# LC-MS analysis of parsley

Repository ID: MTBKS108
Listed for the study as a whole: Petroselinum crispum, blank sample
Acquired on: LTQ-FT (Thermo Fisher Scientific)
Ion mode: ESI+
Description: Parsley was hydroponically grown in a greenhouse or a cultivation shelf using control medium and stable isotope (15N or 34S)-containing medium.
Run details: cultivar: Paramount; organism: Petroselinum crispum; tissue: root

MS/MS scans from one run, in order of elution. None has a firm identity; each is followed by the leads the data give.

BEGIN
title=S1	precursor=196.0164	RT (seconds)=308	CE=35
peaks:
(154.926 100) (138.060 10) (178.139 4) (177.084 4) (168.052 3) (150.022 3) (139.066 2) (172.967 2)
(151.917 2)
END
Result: Reads as inorganic or metal-containing ion. A better scan would help confirm this. Confidence 0.78.

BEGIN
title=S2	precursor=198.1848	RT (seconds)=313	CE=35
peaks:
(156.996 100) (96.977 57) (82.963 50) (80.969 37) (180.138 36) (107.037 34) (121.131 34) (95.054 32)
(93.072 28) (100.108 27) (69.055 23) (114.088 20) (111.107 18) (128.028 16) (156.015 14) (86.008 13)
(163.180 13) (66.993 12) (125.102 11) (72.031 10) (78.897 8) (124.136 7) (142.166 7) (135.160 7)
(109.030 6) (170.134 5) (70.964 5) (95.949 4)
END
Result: Best ion formula, uncertain: C12H24NO+. Much of the strong signal is not assigned to this ion.

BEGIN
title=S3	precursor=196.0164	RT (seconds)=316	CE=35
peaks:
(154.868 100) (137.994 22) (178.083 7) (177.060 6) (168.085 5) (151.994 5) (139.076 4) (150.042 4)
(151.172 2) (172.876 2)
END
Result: Reads as inorganic or metal-containing ion. A better scan would help confirm this. Confidence 0.78.

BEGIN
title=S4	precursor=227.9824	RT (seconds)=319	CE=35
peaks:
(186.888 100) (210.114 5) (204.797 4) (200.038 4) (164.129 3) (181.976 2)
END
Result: Reads as inorganic or metal-containing ion. Confidence 0.65.

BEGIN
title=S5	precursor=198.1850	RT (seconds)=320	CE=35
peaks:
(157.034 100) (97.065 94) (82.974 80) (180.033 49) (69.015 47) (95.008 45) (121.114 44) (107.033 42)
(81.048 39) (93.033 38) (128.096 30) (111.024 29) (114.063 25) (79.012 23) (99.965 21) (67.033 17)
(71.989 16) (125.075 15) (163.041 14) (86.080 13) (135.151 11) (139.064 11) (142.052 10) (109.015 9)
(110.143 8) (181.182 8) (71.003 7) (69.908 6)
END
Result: Best ion formula, uncertain: C12H24NO+. Much of the strong signal is not assigned to this ion.

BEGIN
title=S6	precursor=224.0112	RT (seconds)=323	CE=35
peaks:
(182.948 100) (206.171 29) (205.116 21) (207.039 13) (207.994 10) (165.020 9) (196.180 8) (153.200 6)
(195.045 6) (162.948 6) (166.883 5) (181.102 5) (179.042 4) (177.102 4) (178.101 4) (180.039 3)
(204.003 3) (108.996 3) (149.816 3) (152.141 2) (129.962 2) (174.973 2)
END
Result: Reads as inorganic or metal-containing ion. A better scan would help confirm this. Confidence 0.78.

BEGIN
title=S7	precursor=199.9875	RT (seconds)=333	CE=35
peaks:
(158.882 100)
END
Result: Reads as inorganic or metal-containing ion. A better scan would help confirm this. Confidence 0.78.

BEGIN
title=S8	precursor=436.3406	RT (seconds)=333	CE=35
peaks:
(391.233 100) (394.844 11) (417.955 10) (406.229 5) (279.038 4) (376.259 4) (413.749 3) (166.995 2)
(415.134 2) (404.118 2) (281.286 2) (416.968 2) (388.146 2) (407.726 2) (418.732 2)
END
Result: Best ion formula, uncertain: C26H46NO4+. A better scan would help confirm this. Much of the strong signal is not assigned to this ion.

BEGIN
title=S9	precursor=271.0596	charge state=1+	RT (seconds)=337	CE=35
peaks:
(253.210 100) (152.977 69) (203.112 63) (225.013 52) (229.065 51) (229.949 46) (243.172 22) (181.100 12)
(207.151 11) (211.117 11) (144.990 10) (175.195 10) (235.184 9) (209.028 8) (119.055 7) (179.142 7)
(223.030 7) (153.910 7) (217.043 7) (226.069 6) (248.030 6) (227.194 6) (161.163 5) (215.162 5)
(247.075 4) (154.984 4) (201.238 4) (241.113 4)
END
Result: Best ion formula, uncertain: C15H11O5+. A better scan would help confirm this. Much of the strong signal is not assigned to this ion.

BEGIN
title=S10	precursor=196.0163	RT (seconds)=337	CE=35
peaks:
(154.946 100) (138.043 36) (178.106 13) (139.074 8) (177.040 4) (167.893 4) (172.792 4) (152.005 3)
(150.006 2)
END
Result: Reads as inorganic or metal-containing ion. A better scan would help confirm this. Confidence 0.78.

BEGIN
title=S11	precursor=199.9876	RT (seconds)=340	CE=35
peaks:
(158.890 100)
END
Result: Reads as inorganic or metal-containing ion. A better scan would help confirm this. Confidence 0.78.

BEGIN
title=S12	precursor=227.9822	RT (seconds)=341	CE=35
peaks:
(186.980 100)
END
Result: Candidate ion formulas, none certain: C6H8Cl2NO4+, score 0.17.

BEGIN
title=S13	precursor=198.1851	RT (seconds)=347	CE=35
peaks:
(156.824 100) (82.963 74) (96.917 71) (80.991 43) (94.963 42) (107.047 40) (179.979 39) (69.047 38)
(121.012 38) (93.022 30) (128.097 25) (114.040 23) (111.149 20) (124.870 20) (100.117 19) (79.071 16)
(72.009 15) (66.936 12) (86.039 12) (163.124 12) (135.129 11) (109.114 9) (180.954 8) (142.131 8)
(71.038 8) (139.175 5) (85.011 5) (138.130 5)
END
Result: Best ion formula, uncertain: C12H24NO+. Much of the strong signal is not assigned to this ion.

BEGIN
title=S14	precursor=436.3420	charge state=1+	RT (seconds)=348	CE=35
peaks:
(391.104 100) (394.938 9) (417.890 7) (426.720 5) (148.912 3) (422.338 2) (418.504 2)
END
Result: Best ion formula, uncertain: C26H46NO4+. Much of the strong signal is not assigned to this ion.

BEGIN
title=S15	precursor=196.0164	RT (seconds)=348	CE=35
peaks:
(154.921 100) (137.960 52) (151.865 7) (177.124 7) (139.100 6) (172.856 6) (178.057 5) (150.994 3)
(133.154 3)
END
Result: Reads as inorganic or metal-containing ion. A better scan would help confirm this. Confidence 0.78.

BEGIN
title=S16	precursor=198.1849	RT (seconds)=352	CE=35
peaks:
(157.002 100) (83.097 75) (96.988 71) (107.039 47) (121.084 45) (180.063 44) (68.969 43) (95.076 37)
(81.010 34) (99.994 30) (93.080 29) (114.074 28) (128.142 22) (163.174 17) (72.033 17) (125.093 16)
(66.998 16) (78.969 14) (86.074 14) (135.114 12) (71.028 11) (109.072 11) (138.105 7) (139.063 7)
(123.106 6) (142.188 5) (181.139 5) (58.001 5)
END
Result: Best ion formula, uncertain: C12H24NO+. Much of the strong signal is not assigned to this ion.

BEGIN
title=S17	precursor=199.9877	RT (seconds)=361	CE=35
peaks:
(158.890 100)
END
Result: Reads as inorganic or metal-containing ion. Confidence 0.80.

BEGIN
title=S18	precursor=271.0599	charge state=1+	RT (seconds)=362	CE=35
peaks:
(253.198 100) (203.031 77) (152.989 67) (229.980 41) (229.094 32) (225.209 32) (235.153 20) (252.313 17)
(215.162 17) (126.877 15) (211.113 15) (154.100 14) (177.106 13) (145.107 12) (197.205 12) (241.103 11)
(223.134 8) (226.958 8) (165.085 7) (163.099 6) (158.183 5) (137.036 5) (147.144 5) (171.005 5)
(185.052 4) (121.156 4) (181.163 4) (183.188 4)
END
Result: Best ion formula, uncertain: C15H11O5+. A better scan would help confirm this. Much of the strong signal is not assigned to this ion.

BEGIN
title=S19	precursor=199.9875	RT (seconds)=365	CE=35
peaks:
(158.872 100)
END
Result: Reads as inorganic or metal-containing ion. A better scan would help confirm this. Confidence 0.78.
